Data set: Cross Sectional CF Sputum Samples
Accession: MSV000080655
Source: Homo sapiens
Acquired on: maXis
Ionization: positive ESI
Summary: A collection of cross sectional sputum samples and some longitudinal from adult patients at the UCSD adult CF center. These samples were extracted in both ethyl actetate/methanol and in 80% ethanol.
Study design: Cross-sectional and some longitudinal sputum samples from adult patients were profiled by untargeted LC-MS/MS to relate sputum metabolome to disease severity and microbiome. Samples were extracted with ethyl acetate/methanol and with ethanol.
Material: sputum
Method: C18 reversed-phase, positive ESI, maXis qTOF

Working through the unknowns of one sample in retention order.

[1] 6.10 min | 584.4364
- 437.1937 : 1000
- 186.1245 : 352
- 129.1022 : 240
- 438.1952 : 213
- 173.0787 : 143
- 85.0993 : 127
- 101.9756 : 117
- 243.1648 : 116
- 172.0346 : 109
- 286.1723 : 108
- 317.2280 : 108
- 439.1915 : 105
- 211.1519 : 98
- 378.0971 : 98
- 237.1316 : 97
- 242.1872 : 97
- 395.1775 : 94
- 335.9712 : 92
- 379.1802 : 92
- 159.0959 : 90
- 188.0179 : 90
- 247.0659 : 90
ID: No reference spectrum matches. Formula: undetermined.

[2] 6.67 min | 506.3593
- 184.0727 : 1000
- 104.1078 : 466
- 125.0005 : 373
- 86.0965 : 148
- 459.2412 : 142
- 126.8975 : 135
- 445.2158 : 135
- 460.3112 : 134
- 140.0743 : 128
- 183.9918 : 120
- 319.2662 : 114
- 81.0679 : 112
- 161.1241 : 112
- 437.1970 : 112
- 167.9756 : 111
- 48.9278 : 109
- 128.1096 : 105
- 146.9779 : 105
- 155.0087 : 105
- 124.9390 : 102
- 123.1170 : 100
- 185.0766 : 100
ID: Composition C26H53NO6P+; not identified further.
Assigned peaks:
- 125.0005: C2H6O4P+
- 123.1170: C9H15+
- 104.1078: C5H14NO+
- 86.0965: C5H12N+

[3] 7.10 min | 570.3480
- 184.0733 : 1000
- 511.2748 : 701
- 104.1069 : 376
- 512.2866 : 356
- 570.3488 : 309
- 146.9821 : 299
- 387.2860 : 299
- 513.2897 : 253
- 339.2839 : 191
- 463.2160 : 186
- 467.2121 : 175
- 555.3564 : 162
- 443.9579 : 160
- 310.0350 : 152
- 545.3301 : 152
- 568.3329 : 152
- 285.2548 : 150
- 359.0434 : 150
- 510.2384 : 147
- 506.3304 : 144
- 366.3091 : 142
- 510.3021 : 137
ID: Best ion formula, uncertain: C28H54NNaO7P+. A better scan would help confirm this.
